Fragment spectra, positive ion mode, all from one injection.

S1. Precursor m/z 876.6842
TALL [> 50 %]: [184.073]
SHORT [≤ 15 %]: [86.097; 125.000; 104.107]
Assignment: Likely the lipid PC O-44:6 (C52H94NO7P, [M+H]+). Confidence 0.88. Observed at 1357 s. Energy setting: 30.
Assigned peaks: m/z 86.097 C5H12N+; m/z 184.073 C5H15NO4P+

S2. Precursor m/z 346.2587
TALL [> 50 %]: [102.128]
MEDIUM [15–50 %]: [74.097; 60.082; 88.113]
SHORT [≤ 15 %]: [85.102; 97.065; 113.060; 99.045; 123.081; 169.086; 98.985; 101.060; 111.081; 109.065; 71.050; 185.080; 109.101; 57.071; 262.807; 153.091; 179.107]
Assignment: Ion formula probably C18H36NO5+. Confidence 0.80. Observed at 1363 s. Energy setting: 30.
Assigned peaks: m/z 60.082 C3H10N+; m/z 74.097 C4H12N+; m/z 85.102 C6H13+; m/z 88.113 C5H14N+; m/z 97.065 C6H9O+; m/z 99.045 C5H7O2+; m/z 102.128 C6H16N+; m/z 113.060 C6H9O2+; m/z 123.081 C8H11O+

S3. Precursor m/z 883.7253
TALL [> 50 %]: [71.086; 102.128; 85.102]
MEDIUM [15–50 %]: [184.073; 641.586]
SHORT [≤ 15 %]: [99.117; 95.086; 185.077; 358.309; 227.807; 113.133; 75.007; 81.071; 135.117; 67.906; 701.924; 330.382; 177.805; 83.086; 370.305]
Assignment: Fragments with one fitting formula: 113.133 C8H17+, 102.128 C6H16N+, 99.117 C7H15+, 95.086 C7H11+, 85.102 C6H13+, 81.071 C6H9+, 75.007 C2H3O3+, 71.086 C5H11+. No confident formula. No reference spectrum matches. Observed at 1364 s. Energy setting: 30.

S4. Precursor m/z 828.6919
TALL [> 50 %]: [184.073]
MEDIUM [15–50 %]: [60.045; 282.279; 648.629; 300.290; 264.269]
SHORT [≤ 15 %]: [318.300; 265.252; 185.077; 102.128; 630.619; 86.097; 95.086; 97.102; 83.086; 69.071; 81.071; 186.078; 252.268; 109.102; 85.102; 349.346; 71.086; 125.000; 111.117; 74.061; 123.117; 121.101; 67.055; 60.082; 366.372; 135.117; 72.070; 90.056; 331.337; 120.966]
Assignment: Precursor loses C6H12O6 to 648.629. Fragments with one fitting formula: 102.128 C6H16N+, 86.097 C5H12N+, 60.045 C2H6NO+. No confident formula. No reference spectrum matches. Observed at 1373 s. Energy setting: 30.

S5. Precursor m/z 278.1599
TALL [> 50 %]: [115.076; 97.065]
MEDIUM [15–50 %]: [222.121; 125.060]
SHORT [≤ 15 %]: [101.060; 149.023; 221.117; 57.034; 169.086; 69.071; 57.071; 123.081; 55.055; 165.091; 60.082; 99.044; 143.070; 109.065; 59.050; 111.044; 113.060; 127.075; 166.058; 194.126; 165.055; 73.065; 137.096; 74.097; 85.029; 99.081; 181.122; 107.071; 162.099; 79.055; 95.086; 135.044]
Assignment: Ion C12H24NO6+, likely [M+NH4]+ of C12H20O6; structure open. Confidence 0.80. Observed at 1373 s. Energy setting: 30.
Assigned peaks: m/z 55.055 C4H7+; m/z 57.034 C3H5O+; m/z 57.071 C4H9+; m/z 59.050 C3H7O+; m/z 69.071 C5H9+; m/z 97.065 C6H9O+; m/z 99.044 C5H7O2+; m/z 101.060 C5H9O2+; m/z 109.065 C7H9O+; m/z 111.044 C6H7O2+; m/z 113.060 C6H9O2+; m/z 115.076 C6H11O2+; m/z 123.081 C8H11O+; m/z 125.060 C7H9O2+; m/z 127.075 C7H11O2+; m/z 143.070 C7H11O3+; m/z 149.023 C8H5O3+; m/z 165.091 C10H13O2+; m/z 169.086 C9H13O3+

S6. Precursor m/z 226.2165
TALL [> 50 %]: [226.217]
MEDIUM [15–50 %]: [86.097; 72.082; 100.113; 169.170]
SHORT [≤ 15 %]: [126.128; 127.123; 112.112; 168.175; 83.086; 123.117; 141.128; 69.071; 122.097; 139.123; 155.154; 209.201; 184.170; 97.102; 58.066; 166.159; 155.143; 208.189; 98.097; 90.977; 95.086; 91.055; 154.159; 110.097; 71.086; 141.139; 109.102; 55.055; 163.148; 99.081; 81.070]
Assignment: Ion C14H28NO+, likely [M+H]+ of C14H27NO; structure open. Confidence 0.73. Observed at 1374 s. Energy setting: 30.
Assigned peaks: m/z 58.066 C3H8N+; m/z 69.071 C5H9+; m/z 72.082 C4H10N+; m/z 83.086 C6H11+; m/z 86.097 C5H12N+; m/z 97.102 C7H13+; m/z 100.113 C6H14N+; m/z 112.112 C7H14N+; m/z 122.097 C8H12N+; m/z 123.117 C9H15+; m/z 126.128 C8H16N+; m/z 141.128 C9H17O+ (C5H11N lost); m/z 166.159 C11H20N+ (C3H8O lost); m/z 168.175 C11H22N+ (C3H6O lost); m/z 184.170 C11H22NO+ (C3H6 lost); m/z 226.217 C14H28NO+ (precursor)

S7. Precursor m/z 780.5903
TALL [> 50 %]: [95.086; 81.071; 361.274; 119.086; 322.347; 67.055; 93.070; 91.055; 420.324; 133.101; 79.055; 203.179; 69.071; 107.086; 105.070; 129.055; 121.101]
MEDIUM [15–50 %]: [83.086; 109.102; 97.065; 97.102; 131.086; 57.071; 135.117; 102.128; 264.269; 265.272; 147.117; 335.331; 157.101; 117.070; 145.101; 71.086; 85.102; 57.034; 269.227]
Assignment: Likely the lipid PE O-38:2 (C43H84NO7P, [M+Na]+). This ion alone may not settle the call. Confidence 0.82. Observed at 1379 s. Energy setting: 30.
Assigned peaks: m/z 57.034 C3H5O+; m/z 57.071 C4H9+; m/z 67.055 C5H7+; m/z 69.071 C5H9+; m/z 71.086 C5H11+; m/z 79.055 C6H7+; m/z 81.071 C6H9+; m/z 83.086 C6H11+; m/z 85.102 C6H13+; m/z 91.055 C7H7+; m/z 93.070 C7H9+; m/z 95.086 C7H11+; m/z 97.065 C6H9O+; m/z 97.102 C7H13+; m/z 102.128 C6H16N+; m/z 105.070 C8H9+; m/z 107.086 C8H11+; m/z 109.102 C8H13+; m/z 117.070 C9H9+; m/z 119.086 C9H11+; m/z 121.101 C9H13+; m/z 129.055 C6H9O3+; m/z 131.086 C10H11+; m/z 133.101 C10H13+; m/z 135.117 C10H15+; m/z 145.101 C11H13+; m/z 147.117 C11H15+; m/z 157.101 C12H13+; m/z 203.179 C15H23+; m/z 264.269 C18H34N+; m/z 269.227 C20H29+; m/z 322.347 C22H44N+; m/z 335.331 C23H43O+; m/z 361.274 C23H37O3+

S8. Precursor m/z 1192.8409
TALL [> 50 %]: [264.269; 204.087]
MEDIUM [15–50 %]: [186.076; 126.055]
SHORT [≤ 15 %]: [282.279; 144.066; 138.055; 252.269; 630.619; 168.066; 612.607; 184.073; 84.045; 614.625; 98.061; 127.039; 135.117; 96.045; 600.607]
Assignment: [M+NH4]+ of C62H114N2O18; a weak lead is GA2 d18:1/24:1, CCCCCCCCC=CCCCCCCCCCCCCCC(=O)NC(COC1OC(CO)C(OC2OC(CO)C(OC3OC(CO)C(O)C(O)C3NC(C)=O)C(O)C2O)C(O)C1O)C(O)C=CCCCCCCCCCCCCC or something close to it. Class: Sphingolipids. Confidence 0.51. Observed at 1383 s. Energy setting: 30.
Assigned peaks: m/z 126.055 C6H8NO2+; m/z 138.055 C7H8NO2+; m/z 144.066 C6H10NO3+; m/z 168.066 C8H10NO3+; m/z 186.076 C8H12NO4+; m/z 204.087 C8H14NO5+; m/z 252.269 C17H34N+; m/z 264.269 C18H34N+; m/z 282.279 C18H36NO+
Structure candidates for C62H114N2O18 [M+NH4]+, most likely first: GA2 d18:1/24:1, CCCCCCCCC=CCCCCCCCCCCCCCC(=O)NC(COC1OC(CO)C(OC2OC(CO)C(OC3OC(CO)C(O)C(O)C3NC(C)=O)C(O)C2O)C(O)C1O)C(O)C=CCCCCCCCCCCCCC (11%); CCCCCCCCC=CCCCCCCCCCCCCCC(=O)NC(COC1OC(CO)C(OC2OC(CO)C(O)C(OC3OC(CO)C(O)C(O)C3NC(C)=O)C2O)C(O)C1O)C(O)C=CCCCCCCCCCCCCC (4%); other (85%)

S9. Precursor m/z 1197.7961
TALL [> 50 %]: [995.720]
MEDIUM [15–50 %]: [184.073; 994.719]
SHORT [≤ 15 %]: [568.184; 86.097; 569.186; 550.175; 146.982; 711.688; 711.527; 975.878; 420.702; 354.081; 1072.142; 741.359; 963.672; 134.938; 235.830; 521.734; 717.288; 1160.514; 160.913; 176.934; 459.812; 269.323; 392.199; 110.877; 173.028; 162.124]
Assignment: Ion formula probably C62H114N2NaO18+. Confidence 0.58. Observed at 1383 s. Energy setting: 30.
Assigned peaks: m/z 184.073 C10H11NNaO+

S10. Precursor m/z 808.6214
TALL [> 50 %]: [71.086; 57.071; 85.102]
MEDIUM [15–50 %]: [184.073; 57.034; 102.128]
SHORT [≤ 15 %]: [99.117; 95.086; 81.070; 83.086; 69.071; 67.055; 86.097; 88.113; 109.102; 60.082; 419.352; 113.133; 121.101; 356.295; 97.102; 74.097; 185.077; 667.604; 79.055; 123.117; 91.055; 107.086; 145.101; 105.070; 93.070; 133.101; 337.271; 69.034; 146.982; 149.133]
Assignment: Ion formula probably C47H87NO7P+. Observed at 1393 s. Energy setting: 30.
Assigned peaks: m/z 57.034 C3H5O+; m/z 57.071 C4H9+; m/z 60.082 C3H10N+; m/z 67.055 C5H7+; m/z 69.071 C5H9+; m/z 71.086 C5H11+; m/z 81.070 C6H9+; m/z 83.086 C6H11+; m/z 85.102 C6H13+; m/z 86.097 C5H12N+; m/z 88.113 C5H14N+; m/z 95.086 C7H11+; m/z 99.117 C7H15+; m/z 102.128 C6H16N+; m/z 109.102 C8H13+; m/z 184.073 C5H15NO4P+; m/z 419.352 C27H47O3+

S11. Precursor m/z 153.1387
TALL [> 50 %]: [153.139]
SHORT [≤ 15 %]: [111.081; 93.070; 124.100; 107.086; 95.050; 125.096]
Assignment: Ion formula probably C9H17N2+. Confidence 0.83. Observed at 1400 s. Energy setting: 30.
Assigned peaks: m/z 93.070 C7H9+ (C2H8N2 lost); m/z 107.086 C8H11+ (CH6N2 lost); m/z 153.139 C9H17N2+ (precursor)

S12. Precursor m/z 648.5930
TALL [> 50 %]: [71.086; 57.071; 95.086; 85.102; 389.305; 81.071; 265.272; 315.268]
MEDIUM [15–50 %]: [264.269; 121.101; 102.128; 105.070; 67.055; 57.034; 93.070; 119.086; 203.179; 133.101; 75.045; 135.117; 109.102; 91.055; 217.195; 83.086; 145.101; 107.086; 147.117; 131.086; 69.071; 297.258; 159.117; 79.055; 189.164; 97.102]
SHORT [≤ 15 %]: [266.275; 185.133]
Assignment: Ion formula probably C41H78NO4+. Confidence 0.65. Observed at 1403 s. Energy setting: 30.
Assigned peaks: m/z 57.034 C3H5O+; m/z 57.071 C4H9+; m/z 67.055 C5H7+; m/z 69.071 C5H9+; m/z 71.086 C5H11+; m/z 75.045 C3H7O2+; m/z 79.055 C6H7+; m/z 81.071 C6H9+; m/z 83.086 C6H11+; m/z 85.102 C6H13+; m/z 91.055 C7H7+; m/z 93.070 C7H9+; m/z 95.086 C7H11+; m/z 97.102 C7H13+; m/z 105.070 C8H9+; m/z 107.086 C8H11+; m/z 109.102 C8H13+; m/z 119.086 C9H11+; m/z 121.101 C9H13+; m/z 131.086 C10H11+; m/z 133.101 C10H13+; m/z 135.117 C10H15+; m/z 145.101 C11H13+; m/z 147.117 C11H15+; m/z 159.117 C12H15+; m/z 185.133 C14H17+; m/z 189.164 C14H21+; m/z 203.179 C15H23+; m/z 217.195 C16H25+; m/z 264.269 C18H34N+; m/z 297.258 C22H33+; m/z 315.268 C22H35O+

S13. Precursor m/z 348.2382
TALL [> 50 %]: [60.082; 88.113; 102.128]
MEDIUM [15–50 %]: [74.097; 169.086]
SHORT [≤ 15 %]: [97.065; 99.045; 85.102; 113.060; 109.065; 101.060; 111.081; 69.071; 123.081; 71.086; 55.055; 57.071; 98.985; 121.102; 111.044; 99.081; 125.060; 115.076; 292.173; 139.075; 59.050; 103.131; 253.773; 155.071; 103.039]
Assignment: Ion formula probably C17H34NO6+. Confidence 0.85. Observed at 1403 s. Energy setting: 30.
Assigned peaks: m/z 85.102 C6H13+; m/z 97.065 C6H9O+; m/z 99.045 C5H7O2+; m/z 101.060 C5H9O2+; m/z 109.065 C7H9O+; m/z 111.081 C7H11O+; m/z 113.060 C6H9O2+; m/z 169.086 C9H13O3+

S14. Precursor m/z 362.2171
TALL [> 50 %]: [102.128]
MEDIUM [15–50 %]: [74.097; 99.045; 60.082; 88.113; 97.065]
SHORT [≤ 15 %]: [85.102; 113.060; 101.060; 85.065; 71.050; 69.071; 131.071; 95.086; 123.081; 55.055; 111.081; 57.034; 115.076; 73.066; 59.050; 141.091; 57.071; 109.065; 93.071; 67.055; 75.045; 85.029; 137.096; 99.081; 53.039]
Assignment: Fragments with one fitting formula: 113.060 C6H9O2+, 102.128 C6H16N+, 101.060 C5H9O2+, 99.045 C5H7O2+, 97.065 C6H9O+, 88.113 C5H14N+, 85.102 C6H13+, 74.097 C4H12N+, 60.082 C3H10N+. No confident formula. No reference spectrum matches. Observed at 1410 s. Energy setting: 30.

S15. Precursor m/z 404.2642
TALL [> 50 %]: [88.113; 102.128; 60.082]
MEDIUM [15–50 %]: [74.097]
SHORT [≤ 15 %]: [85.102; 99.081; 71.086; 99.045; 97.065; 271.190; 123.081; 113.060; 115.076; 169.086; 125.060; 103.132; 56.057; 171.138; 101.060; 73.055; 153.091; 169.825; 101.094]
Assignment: Formula candidates: C20H38NO7+, score 0.87. Under C20H38NO7+: peaks explained: 99.081 C6H11O+, 99.045 C5H7O2+, 97.065 C6H9O+, 85.102 C6H13+, 71.086 C5H11+. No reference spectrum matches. Observed at 1410 s. Energy setting: 30.

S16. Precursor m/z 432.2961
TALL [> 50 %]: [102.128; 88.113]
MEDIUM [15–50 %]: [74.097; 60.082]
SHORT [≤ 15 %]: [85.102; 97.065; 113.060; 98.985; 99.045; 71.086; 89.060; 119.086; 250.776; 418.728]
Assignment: Ion formula probably C22H42NO7+. Confidence 0.50. Observed at 1410 s. Energy setting: 30.
Assigned peaks: m/z 85.102 C6H13+; m/z 97.065 C6H9O+

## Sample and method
Organism: Homo sapiens
MS platform: Thermo Q Exactive Orbitrap
Material: pancreatic cancer cells
Extract: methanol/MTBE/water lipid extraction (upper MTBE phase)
Strain: MiaPaCa-2
Run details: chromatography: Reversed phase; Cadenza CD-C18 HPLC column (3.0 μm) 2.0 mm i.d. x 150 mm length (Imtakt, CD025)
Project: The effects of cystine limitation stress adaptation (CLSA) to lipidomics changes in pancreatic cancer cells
